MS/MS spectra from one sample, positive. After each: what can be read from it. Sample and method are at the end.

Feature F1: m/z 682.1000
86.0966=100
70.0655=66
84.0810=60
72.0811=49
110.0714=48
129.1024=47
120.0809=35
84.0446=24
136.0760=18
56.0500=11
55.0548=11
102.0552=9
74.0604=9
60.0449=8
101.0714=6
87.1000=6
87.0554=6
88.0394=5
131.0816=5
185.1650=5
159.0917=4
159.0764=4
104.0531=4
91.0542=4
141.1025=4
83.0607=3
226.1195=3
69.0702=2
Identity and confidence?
Small ions: 136.0760 C8H10NO+, 129.1024 C6H13N2O+, 120.0809 C8H10N+, 110.0714 C5H8N3+, 102.0552 C4H8NO2+, 101.0714 C4H9N2O+, 88.0394 C3H6NO2+, 87.0554 C3H7N2O+, 86.0966 C5H12N+, 84.0810 C5H10N+, 84.0446 C4H6NO+, 74.0604 C3H8NO+, 72.0811 C4H10N+, 70.0655 C4H8N+, 60.0449 C2H6NO+, 56.0500 C3H6N+, 55.0548 C4H7+. Elutes at 268 s.

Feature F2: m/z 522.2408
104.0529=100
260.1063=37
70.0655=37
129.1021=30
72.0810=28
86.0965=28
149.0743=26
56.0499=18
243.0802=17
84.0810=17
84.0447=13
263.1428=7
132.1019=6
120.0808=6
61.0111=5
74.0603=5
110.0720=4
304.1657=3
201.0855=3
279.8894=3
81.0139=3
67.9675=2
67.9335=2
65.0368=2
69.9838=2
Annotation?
Small ions: 132.1019 C6H14NO2+, 129.1021 C6H13N2O+, 120.0808 C8H10N+, 86.0965 C5H12N+, 84.0810 C5H10N+, 84.0447 C4H6NO+, 72.0810 C4H10N+, 70.0655 C4H8N+, 56.0499 C3H6N+. Elutes at 177 s.

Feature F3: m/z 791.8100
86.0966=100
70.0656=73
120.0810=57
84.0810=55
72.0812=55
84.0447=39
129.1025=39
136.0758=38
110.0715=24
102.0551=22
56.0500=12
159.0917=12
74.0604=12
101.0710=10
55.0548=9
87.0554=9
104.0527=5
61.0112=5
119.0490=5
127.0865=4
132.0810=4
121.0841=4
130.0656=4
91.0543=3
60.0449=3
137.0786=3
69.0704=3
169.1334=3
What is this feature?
Small ions: 159.0917 C10H11N2+, 136.0758 C8H10NO+, 129.1025 C6H13N2O+, 120.0810 C8H10N+, 110.0715 C5H8N3+, 102.0551 C4H8NO2+, 101.0710 C4H9N2O+, 87.0554 C3H7N2O+, 86.0966 C5H12N+, 84.0810 C5H10N+, 84.0447 C4H6NO+, 74.0604 C3H8NO+, 72.0812 C4H10N+, 70.0656 C4H8N+, 56.0500 C3H6N+, 55.0548 C4H7+. Elutes at 318 s.

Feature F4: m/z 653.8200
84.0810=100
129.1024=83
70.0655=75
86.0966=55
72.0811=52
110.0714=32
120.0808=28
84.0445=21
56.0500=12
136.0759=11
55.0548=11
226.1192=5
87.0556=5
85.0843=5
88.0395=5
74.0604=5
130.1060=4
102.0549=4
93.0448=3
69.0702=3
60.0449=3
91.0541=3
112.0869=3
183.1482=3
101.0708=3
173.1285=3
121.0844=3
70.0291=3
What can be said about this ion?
Small ions: 136.0759 C8H10NO+, 129.1024 C6H13N2O+, 120.0808 C8H10N+, 110.0714 C5H8N3+, 87.0556 C3H7N2O+, 86.0966 C5H12N+, 84.0810 C5H10N+, 84.0445 C4H6NO+, 72.0811 C4H10N+, 70.0655 C4H8N+, 56.0500 C3H6N+, 55.0548 C4H7+. Elutes at 207 s.

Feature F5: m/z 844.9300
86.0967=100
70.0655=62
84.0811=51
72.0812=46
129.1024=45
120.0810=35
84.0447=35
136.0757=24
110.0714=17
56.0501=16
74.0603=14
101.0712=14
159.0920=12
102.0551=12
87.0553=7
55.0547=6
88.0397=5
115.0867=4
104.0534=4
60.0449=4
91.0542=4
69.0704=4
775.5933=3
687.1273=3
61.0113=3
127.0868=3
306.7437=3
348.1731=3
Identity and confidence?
Small ions: 159.0920 C10H11N2+, 136.0757 C8H10NO+, 129.1024 C6H13N2O+, 120.0810 C8H10N+, 110.0714 C5H8N3+, 102.0551 C4H8NO2+, 101.0712 C4H9N2O+, 88.0397 C3H6NO2+, 87.0553 C3H7N2O+, 86.0967 C5H12N+, 84.0811 C5H10N+, 84.0447 C4H6NO+, 74.0603 C3H8NO+, 72.0812 C4H10N+, 70.0655 C4H8N+, 56.0501 C3H6N+, 55.0547 C4H7+. Elutes at 335 s.

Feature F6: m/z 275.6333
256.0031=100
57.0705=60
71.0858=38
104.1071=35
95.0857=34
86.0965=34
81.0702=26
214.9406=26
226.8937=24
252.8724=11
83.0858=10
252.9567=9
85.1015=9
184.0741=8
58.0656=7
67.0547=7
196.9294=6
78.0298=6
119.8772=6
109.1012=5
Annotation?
Small ions: 71.0858 C5H11+, 67.0547 C5H7+, 58.0656 C3H8N+, 57.0705 C4H9+. Elutes at 372 s.

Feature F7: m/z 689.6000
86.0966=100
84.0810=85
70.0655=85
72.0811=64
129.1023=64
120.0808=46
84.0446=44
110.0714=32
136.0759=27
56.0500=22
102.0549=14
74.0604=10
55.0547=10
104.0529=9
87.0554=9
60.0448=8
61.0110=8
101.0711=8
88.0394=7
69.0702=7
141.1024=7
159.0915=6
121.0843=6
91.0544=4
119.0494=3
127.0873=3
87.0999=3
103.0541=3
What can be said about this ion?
Small ions: 159.0915 C10H11N2+, 141.1024 C7H13N2O+, 136.0759 C8H10NO+, 129.1023 C6H13N2O+, 120.0808 C8H10N+, 110.0714 C5H8N3+, 102.0549 C4H8NO2+, 101.0711 C4H9N2O+, 88.0394 C3H6NO2+, 87.0554 C3H7N2O+, 86.0966 C5H12N+, 84.0810 C5H10N+, 84.0446 C4H6NO+, 74.0604 C3H8NO+, 72.0811 C4H10N+, 70.0655 C4H8N+, 69.0702 C5H9+, 60.0448 C2H6NO+, 56.0500 C3H6N+, 55.0547 C4H7+. Formula candidates: C46H77N2O2+, score 0.09. Elutes at 269 s.

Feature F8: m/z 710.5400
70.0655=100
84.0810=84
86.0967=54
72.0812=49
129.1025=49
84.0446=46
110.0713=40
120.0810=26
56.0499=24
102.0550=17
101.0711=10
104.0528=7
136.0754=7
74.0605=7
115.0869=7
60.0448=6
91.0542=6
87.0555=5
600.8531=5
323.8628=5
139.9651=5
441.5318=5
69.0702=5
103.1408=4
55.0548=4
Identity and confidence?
Small ions: 129.1025 C6H13N2O+, 120.0810 C8H10N+, 115.0869 C5H11N2O+, 110.0713 C5H8N3+, 102.0550 C4H8NO2+, 101.0711 C4H9N2O+, 91.0542 C7H7+, 87.0555 C3H7N2O+, 86.0967 C5H12N+, 84.0810 C5H10N+, 84.0446 C4H6NO+, 74.0605 C3H8NO+, 72.0812 C4H10N+, 70.0655 C4H8N+, 60.0448 C2H6NO+, 56.0499 C3H6N+. Elutes at 209 s.

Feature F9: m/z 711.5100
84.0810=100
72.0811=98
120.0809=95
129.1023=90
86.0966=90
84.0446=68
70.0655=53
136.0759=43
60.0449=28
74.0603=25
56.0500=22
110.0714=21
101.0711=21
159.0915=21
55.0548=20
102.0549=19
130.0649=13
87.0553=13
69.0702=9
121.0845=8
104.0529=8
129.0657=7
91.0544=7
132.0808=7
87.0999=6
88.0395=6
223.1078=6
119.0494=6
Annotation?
Small ions: 159.0915 C10H11N2+, 136.0759 C8H10NO+, 132.0808 C9H10N+, 130.0649 C9H8N+, 129.1023 C6H13N2O+, 129.0657 C5H9N2O2+, 120.0809 C8H10N+, 110.0714 C5H8N3+, 102.0549 C4H8NO2+, 101.0711 C4H9N2O+, 91.0544 C7H7+, 88.0395 C3H6NO2+, 87.0553 C3H7N2O+, 86.0966 C5H12N+, 84.0810 C5H10N+, 84.0446 C4H6NO+, 74.0603 C3H8NO+, 72.0811 C4H10N+, 70.0655 C4H8N+, 69.0702 C5H9+, 60.0449 C2H6NO+, 56.0500 C3H6N+, 55.0548 C4H7+. Elutes at 233 s.

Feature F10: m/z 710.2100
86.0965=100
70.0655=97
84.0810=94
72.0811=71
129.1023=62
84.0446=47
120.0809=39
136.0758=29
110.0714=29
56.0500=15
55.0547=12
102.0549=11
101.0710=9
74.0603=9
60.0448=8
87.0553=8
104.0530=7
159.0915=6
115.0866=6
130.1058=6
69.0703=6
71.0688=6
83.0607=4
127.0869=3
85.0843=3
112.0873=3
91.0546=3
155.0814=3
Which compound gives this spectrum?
Small ions: 159.0915 C10H11N2+, 136.0758 C8H10NO+, 129.1023 C6H13N2O+, 120.0809 C8H10N+, 115.0866 C5H11N2O+, 110.0714 C5H8N3+, 102.0549 C4H8NO2+, 101.0710 C4H9N2O+, 87.0553 C3H7N2O+, 86.0965 C5H12N+, 84.0810 C5H10N+, 84.0446 C4H6NO+, 74.0603 C3H8NO+, 72.0811 C4H10N+, 70.0655 C4H8N+, 69.0703 C5H9+, 60.0448 C2H6NO+, 56.0500 C3H6N+, 55.0547 C4H7+. Formula candidates: C23H40N3O22+, score 0.20. Elutes at 257 s.

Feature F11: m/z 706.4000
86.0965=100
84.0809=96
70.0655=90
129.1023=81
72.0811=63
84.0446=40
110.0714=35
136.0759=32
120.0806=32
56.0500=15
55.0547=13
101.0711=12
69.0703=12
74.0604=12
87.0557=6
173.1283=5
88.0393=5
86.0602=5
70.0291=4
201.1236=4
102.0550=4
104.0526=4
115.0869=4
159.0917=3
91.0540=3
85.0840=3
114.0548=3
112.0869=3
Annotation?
Small ions: 136.0759 C8H10NO+, 129.1023 C6H13N2O+, 120.0806 C8H10N+, 110.0714 C5H8N3+, 101.0711 C4H9N2O+, 87.0557 C3H7N2O+, 86.0965 C5H12N+, 84.0809 C5H10N+, 84.0446 C4H6NO+, 74.0604 C3H8NO+, 72.0811 C4H10N+, 70.0655 C4H8N+, 69.0703 C5H9+, 56.0500 C3H6N+, 55.0547 C4H7+. Elutes at 222 s.

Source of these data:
Species: Mus musculus
Instrument: Q Exactive
Preparation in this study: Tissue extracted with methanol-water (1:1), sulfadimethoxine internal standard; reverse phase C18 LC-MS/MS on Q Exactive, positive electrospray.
Sample metadata: material: ileum; extract: methanol-water (1:1); method: reverse phase C18, positive ESI, Q Exactive
Data set: ABX 3D Mouse Plates 1-16
Repository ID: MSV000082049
